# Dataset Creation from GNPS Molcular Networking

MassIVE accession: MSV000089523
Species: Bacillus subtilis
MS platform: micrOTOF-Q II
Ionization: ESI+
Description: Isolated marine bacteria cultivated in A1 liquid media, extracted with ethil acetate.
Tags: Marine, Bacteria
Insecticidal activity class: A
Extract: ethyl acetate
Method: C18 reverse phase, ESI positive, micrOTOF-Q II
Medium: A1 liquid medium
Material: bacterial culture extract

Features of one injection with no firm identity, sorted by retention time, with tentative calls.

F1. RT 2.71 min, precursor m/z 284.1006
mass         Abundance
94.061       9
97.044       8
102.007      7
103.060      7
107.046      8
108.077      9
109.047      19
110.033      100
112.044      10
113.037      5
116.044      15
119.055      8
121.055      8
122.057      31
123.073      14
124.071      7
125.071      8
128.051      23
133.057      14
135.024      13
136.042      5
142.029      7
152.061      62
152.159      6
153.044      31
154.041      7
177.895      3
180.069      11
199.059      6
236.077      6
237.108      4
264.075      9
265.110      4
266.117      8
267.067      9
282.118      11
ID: [M+H]+ of C10H13N5O5; best candidate, uncertain: Guanosine, Nc1nc2c(ncn2C2OC(CO)C(O)C2O)c(=O)[nH]1.
Possible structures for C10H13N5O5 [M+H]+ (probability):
- Guanosine, Nc1nc2c(ncn2C2OC(CO)C(O)C2O)c(=O)[nH]1, p=0.56
- 2-amino-9-(3,4,5-trihydroxyoxan-2-yl)-1H-purin-6-one, Nc1nc2c(ncn2C2OCC(O)C(O)C2O)c(=O)[nH]1, p=0.04
- Nc1nc2c(ncn2C2(O)COC(CO)C2O)c(=O)[nH]1, p=0.03
- none of these, p=0.37
Peaks:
- 107.046 = C2H7N2O3+
- 110.033 = C4H4N3O+
- 116.044 = C3H6N3O2+
- 125.071 = C6H9N2O+
- 236.077 = C9H10N5O3+ loss of CH4O2

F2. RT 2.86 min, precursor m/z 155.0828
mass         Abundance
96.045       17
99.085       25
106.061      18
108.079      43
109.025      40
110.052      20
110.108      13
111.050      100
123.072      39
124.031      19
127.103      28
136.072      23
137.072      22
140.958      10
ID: Best ion formula, uncertain: C7H11N2O2+. A better scan would help confirm this. Some main peaks are unassigned, so the spectrum may be mixed.

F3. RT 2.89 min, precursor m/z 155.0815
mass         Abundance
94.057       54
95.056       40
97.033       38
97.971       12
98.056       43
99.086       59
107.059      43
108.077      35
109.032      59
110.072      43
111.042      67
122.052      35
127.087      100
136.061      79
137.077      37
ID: C7H11N2O2+; most likely C7H10N2O2 as [M+H]+. No structure assigned. Some main peaks are unassigned, so the spectrum may be mixed.

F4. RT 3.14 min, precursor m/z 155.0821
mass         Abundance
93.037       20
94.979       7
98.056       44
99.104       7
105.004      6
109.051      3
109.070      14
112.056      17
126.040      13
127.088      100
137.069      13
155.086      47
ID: Composition C7H11N2O2+; not identified further. A better scan would help confirm this.

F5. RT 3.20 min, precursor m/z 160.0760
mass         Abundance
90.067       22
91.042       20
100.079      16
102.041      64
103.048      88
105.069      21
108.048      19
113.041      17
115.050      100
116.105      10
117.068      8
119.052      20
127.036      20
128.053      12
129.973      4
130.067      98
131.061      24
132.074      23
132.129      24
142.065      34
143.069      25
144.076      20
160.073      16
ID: C10H10NO+; most likely C10H9NO as [M+H]+. No structure assigned. Some main peaks are unassigned, so the spectrum may be mixed.

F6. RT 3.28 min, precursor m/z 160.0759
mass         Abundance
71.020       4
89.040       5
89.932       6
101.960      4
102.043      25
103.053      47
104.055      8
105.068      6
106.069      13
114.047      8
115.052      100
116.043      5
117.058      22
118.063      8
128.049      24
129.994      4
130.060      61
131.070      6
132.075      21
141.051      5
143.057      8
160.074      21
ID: Best ion formula, uncertain: C10H10NO+. A better scan would help confirm this. Some main peaks are unassigned, so the spectrum may be mixed.

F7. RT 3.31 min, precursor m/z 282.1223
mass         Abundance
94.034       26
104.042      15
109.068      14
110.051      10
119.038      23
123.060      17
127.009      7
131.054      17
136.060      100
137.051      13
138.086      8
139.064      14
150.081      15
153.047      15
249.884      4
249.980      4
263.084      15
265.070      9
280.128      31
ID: Composition C11H16N5O4+; not identified further. A better scan would help confirm this.

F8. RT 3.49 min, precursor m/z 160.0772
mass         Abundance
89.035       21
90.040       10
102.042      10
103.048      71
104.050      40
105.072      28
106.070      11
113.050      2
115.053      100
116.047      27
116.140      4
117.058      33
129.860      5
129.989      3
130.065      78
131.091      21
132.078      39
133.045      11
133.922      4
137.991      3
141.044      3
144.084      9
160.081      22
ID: Best ion formula, uncertain: C10H10NO+. A better scan would help confirm this.

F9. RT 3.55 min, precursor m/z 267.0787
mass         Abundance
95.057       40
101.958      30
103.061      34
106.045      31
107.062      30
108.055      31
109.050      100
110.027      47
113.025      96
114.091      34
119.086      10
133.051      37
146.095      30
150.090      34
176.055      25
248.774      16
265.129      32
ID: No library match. Formula candidates: C12H15N2O3S+ 0.13.

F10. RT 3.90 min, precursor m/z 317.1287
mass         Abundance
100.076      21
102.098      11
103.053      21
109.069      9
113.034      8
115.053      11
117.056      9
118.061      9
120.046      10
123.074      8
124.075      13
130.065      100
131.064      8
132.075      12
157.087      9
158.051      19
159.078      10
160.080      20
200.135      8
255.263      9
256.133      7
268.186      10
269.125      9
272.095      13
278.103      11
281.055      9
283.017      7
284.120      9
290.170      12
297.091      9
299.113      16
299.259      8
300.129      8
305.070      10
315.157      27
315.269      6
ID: Best ion formula, uncertain: C20H17N2O2+.
Possible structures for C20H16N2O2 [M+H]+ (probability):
- N-[2-(furan-2-yl)phenyl]-2-(1H-indol-3-yl)acetamide, O=C(Cc1c[nH]c2ccccc12)Nc1ccccc1-c1ccco1, p=0.15
- none of these, p=0.85
Peaks:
- 103.053 = C8H7+
- 113.034 = C4H5N2O2+
- 115.053 = C9H7+
- 124.075 = C7H10NO+
- 130.065 = C9H8N+
- 299.113 = C20H15N2O+ loss of H2O

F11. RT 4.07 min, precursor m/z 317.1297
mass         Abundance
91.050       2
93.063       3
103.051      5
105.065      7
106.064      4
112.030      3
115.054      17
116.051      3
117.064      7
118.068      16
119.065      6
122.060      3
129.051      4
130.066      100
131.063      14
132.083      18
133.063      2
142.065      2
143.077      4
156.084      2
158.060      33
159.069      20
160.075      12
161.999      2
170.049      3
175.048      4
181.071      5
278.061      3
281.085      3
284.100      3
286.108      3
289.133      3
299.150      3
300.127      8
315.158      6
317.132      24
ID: Best ion formula, uncertain: C20H17N2O2+.
Peaks:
- 103.051 = C3H7N2O2+
- 106.064 = C7H8N+
- 115.054 = C9H7+
- 117.064 = C4H9N2O2+
- 130.066 = C9H8N+
- 158.060 = C10H8NO+
- 160.075 = C10H10NO+
- 175.048 = C9H7N2O2+

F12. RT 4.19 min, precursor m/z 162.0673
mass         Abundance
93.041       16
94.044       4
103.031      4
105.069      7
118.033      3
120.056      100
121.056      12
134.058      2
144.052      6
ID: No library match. Formula candidates: C8H8N3O+ 0.10. Precursor loses C2H2O to 120.056.

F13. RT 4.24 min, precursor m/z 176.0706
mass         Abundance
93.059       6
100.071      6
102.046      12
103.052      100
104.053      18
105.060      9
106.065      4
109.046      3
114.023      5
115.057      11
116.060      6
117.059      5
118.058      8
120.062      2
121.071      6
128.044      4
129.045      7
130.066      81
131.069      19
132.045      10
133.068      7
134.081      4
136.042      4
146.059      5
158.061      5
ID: C10H10NO2+; most likely C10H9NO2 as [M+H]+. No structure assigned. A better scan would help confirm this.
Peaks:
- 103.052 = C8H7+ loss of C2H3NO2
- 130.066 = C9H8N+ loss of CH2O2
- 132.045 = C8H6NO+ loss of C2H4O
- 146.059 = C9H8NO+ loss of CH2O
- 158.061 = C10H8NO+ loss of H2O

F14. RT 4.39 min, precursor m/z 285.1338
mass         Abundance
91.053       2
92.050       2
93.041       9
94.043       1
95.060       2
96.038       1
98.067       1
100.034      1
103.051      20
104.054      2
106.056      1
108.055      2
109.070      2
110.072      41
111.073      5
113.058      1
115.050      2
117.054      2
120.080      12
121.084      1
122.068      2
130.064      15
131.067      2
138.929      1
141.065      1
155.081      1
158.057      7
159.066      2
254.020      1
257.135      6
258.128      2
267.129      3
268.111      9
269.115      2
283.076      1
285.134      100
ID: Best ion formula, uncertain: C15H17N4O2+. Class: Carboxylic acids and derivatives.
Possible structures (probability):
- Phe-his, NC(Cc1ccccc1)C(=O)NC(Cc1cnc[nH]1)C(=O)O as [M+H-H2O]+, p=0.30
- CYCLO(-HIS-PHE), O=C1NC(Cc2cnc[nH]2)C(=O)NC1Cc1ccccc1 as [M+H]+, p=0.30
- none of these, p=0.40
Peaks:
- 91.053 = C7H7+
- 92.050 = C6H6N+
- 95.060 = C5H7N2+
- 103.051 = C3H7N2O2+
- 110.072 = C5H8N3+
- 115.050 = C4H7N2O2+
- 120.080 = C8H10N+
- 130.064 = C9H8N+
- 159.066 = C8H7N4+
- 285.134 = C15H17N4O2+ precursor

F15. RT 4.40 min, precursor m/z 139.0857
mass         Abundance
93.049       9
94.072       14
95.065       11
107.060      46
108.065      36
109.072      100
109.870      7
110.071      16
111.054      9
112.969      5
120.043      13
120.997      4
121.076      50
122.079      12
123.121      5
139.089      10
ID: Composition C7H11N2O+; not identified further. A better scan would help confirm this.

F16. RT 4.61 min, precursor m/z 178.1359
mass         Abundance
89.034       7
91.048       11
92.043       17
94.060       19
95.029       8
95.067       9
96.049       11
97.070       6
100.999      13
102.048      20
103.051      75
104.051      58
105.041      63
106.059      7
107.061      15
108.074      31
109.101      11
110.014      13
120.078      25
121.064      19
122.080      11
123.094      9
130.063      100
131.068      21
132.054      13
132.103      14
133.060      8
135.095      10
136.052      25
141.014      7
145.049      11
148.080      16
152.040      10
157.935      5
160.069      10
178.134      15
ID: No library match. No formula scored well.
